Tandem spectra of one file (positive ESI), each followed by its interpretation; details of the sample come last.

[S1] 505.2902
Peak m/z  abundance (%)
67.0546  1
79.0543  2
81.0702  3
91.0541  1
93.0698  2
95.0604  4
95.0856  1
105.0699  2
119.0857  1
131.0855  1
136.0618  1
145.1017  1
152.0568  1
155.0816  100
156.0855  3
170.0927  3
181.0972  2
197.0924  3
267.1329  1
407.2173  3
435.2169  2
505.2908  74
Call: Tentative composition C27H41N2O7+. RT = 2.9 min.
Assigned peaks: 505.2908 = C27H41N2O7+ precursor | 155.0816 = C7H11N2O2+

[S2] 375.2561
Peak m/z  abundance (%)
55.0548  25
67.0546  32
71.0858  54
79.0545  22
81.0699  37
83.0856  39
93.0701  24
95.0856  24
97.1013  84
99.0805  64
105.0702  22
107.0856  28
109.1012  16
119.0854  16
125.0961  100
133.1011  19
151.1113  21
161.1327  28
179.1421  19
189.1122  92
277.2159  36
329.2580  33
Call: Ranked ion formulas (unconfirmed): C20H39O4S+ (score 0.55, explains 95%). Top candidate: [M+H]+ of C20H38O4S. If C20H39O4S+: main product ions: 277.2159 C18H29O2+, 189.1122 C9H17O4+, 179.1421 C12H19O+, 161.1327 C12H17+, 151.1113 C10H15O+, 133.1011 C10H13+, 125.0961 C8H13O+, 119.0854 C9H11+, 109.1012 C8H13+, 107.0856 C8H11+, 105.0702 C8H9+, 99.0805 C6H11O+, 97.1013 C7H13+, 95.0856 C7H11+, 93.0701 C7H9+, 83.0856 C6H11+, 81.0699 C6H9+, 79.0545 C6H7+, 71.0858 C5H11+, 67.0546 C5H7+, 55.0548 C4H7+. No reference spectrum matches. RT = 2.7 min

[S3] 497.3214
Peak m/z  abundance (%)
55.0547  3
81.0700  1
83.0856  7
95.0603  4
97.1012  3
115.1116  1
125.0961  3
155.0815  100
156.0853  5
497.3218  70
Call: Tentative composition C26H45N2O7+. Another ion of the same compound would help confirm this. RT = 3.2 min.
Assigned peaks: 497.3218 = C26H45N2O7+ precursor | 155.0815 = C7H11N2O2+ | 83.0856 = C6H11+

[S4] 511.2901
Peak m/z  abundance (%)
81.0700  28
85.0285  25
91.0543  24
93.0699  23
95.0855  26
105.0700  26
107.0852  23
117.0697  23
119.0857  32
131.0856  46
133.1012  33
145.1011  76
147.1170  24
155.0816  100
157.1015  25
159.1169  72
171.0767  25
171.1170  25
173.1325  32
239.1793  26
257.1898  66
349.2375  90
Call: Ion formula C27H43O9+; adduct and structure open. RT = 2.9 min.
Assigned peaks: 349.2375 = C21H33O4+ | 257.1898 = C18H25O+ | 239.1793 = C18H23+ | 173.1325 = C13H17+ | 171.1170 = C13H15+ | 159.1169 = C12H15+ | 157.1015 = C12H13+ | 147.1170 = C11H15+ | 145.1011 = C11H13+ | 133.1012 = C10H13+ | 131.0856 = C10H11+ | 119.0857 = C9H11+ | 117.0697 = C9H9+ | 107.0852 = C8H11+ | 105.0700 = C8H9+ | 95.0855 = C7H11+ | 93.0699 = C7H9+ | 91.0543 = C7H7+ | 85.0285 = C4H5O2+ | 81.0700 = C6H9+

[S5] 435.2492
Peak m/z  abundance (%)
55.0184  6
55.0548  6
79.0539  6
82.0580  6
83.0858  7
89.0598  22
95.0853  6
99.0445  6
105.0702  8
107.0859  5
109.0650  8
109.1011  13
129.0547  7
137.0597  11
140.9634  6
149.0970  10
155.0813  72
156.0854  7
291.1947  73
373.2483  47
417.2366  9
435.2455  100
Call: Ranked ion formulas (unconfirmed): C23H35N2O6+ (score 0.69, explains 90%). Top candidate: [M+H]+ of C23H34N2O6. If C23H35N2O6+: main product ions: 417.2366 C23H33N2O5+, 373.2483 C22H33N2O3+, 291.1947 C18H27O3+, 155.0813 C7H11N2O2+, 149.0970 C10H13O+, 137.0597 C8H9O2+, 129.0547 C6H9O3+, 109.1011 C8H13+, 109.0650 C7H9O+, 107.0859 C8H11+, 105.0702 C8H9+, 99.0445 C5H7O2+, 95.0853 C7H11+, 83.0858 C6H11+, 79.0539 C6H7+, 55.0548 C4H7+, 55.0184 C3H3O+. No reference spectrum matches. RT = 2.8 min

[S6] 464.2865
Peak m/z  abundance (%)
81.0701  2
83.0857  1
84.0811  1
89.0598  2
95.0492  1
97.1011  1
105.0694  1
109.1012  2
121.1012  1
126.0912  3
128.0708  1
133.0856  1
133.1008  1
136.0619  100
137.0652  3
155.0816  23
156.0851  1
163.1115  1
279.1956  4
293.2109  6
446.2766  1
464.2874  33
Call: Tentative composition C23H38N5O5+. RT = 2.8 min.
Assigned peaks: 464.2874 = C23H38N5O5+ precursor | 293.2109 = C18H29O3+ | 155.0816 = C7H11N2O2+ | 136.0619 = C5H6N5+

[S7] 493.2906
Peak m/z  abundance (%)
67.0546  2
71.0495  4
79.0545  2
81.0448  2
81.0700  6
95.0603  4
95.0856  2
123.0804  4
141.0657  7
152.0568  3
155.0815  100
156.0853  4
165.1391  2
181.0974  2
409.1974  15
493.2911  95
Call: Fragments with one fitting formula: 141.0657 C6H9N2O2+, 81.0700 C6H9+. Ranked ion formulas (unconfirmed): C26H41N2O7+ (score 0.47, explains 90%). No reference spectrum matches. RT = 2.9 min

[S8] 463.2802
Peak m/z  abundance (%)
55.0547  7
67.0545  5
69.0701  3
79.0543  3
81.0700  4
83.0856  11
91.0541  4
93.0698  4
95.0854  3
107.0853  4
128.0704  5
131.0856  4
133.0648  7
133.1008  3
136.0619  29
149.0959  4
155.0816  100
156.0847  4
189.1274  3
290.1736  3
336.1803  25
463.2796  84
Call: Fragments with one fitting formula: 83.0856 C6H11+, 55.0547 C4H7+. Ranked ion formulas (unconfirmed): C25H39N2O6+ (score 0.32, explains 87%). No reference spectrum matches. RT = 3.3 min

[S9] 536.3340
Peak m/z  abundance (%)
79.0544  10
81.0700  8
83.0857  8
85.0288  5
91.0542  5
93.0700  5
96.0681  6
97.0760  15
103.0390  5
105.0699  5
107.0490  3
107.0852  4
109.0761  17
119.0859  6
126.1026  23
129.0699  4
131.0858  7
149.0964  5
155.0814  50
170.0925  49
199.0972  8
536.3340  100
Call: Fragments with one fitting formula: 149.0964 C10H13O+, 131.0858 C10H11+, 129.0699 C10H9+, 119.0859 C9H11+, 109.0761 C6H9N2+, 107.0852 C8H11+, 105.0699 C8H9+, 103.0390 C4H7O3+, 97.0760 C5H9N2+, 93.0700 C7H9+, 91.0542 C7H7+, 85.0288 C4H5O2+, 83.0857 C6H11+, 81.0700 C6H9+, 79.0544 C6H7+. No formula scored well. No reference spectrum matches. RT = 2.7 min

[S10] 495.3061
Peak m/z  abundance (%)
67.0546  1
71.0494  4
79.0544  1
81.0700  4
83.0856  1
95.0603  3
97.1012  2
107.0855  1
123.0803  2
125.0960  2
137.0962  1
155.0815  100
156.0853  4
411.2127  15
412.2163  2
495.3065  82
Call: Ranked ion formulas (unconfirmed): C26H43N2O7+ (score 0.45, explains 90%). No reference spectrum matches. RT = 3.0 min

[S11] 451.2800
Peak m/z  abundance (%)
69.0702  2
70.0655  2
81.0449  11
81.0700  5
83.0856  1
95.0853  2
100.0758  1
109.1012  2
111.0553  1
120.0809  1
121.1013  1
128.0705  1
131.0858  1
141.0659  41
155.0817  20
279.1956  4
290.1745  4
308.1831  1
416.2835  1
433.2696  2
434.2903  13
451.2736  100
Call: Fragments with one fitting formula: 155.0817 C7H11N2O2+, 141.0659 C6H9N2O2+, 81.0700 C6H9+, 81.0449 C4H5N2+, 69.0702 C5H9+. No formula scored well. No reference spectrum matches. RT = 2.9 min

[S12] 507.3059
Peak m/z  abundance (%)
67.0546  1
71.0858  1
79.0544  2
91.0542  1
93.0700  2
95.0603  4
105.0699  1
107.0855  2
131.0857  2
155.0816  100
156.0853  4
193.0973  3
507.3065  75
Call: Ranked ion formulas (unconfirmed): C27H43N2O7+ (score 0.49, explains 93%). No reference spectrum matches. RT = 3.0 min

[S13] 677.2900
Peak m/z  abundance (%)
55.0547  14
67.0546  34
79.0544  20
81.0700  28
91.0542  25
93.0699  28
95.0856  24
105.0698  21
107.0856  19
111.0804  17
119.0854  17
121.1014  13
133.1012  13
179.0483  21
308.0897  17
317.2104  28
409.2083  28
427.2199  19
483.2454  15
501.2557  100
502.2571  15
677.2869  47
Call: Fragments with one fitting formula: 133.1012 C10H13+, 121.1014 C9H13+, 119.0854 C9H11+, 107.0856 C8H11+, 105.0698 C8H9+, 95.0856 C7H11+, 93.0699 C7H9+, 91.0542 C7H7+, 81.0700 C6H9+, 79.0544 C6H7+, 67.0546 C5H7+, 55.0547 C4H7+. No formula scored well. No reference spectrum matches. RT = 3.2 min

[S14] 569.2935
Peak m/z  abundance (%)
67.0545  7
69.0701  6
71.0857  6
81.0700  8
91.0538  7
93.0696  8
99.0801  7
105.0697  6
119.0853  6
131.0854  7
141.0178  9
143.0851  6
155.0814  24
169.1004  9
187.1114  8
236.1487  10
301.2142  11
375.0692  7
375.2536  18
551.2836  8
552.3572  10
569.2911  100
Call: Tentative composition C27H46NaO11+. This spectrum alone may not be enough to confirm it. RT = 2.9 min.
Assigned peaks: 569.2911 = C27H46NaO11+ precursor | 551.2836 = C27H44NaO10+ (H2O lost) | 375.2536 = C23H35O4+ | 301.2142 = C18H30NaO2+ | 187.1114 = C13H15O+ | 169.1004 = C13H13+ | 143.0851 = C11H11+ | 141.0178 = C6H5O4+ | 131.0854 = C10H11+ | 119.0853 = C9H11+ | 105.0697 = C8H9+ | 99.0801 = C6H11O+ | 93.0696 = C7H9+ | 91.0538 = C7H7+ | 81.0700 = C6H9+ | 71.0857 = C5H11+ | 69.0701 = C5H9+ | 67.0545 = C5H7+

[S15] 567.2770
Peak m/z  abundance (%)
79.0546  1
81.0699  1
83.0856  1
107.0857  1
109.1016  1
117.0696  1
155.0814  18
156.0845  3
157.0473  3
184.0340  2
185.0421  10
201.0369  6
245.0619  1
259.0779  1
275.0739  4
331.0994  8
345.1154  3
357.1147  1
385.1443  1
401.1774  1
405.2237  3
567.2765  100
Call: Tentative composition C27H44NaO11+. RT = 3.0 min.
Assigned peaks: 567.2765 = C27H44NaO11+ precursor | 405.2237 = C21H34NaO6+ | 401.1774 = C17H30NaO9+ | 357.1147 = C14H22NaO9+ | 345.1154 = C13H22NaO9+ | 331.0994 = C12H20NaO9+ | 275.0739 = C9H16NaO8+ | 259.0779 = C9H16NaO7+ | 245.0619 = C8H14NaO7+ | 201.0369 = C6H10NaO6+ | 185.0421 = C6H10NaO5+ | 157.0473 = C5H10NaO4+ | 117.0696 = C9H9+ | 109.1016 = C8H13+ | 107.0857 = C8H11+ | 83.0856 = C6H11+ | 81.0699 = C6H9+ | 79.0546 = C6H7+

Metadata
Source given for the study: environmental samples
Instrument: Q Exactive
Preparation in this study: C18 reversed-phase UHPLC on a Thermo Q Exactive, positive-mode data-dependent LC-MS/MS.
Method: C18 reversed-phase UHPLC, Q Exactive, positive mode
Data set: EMP 500 Metabolomics
Repository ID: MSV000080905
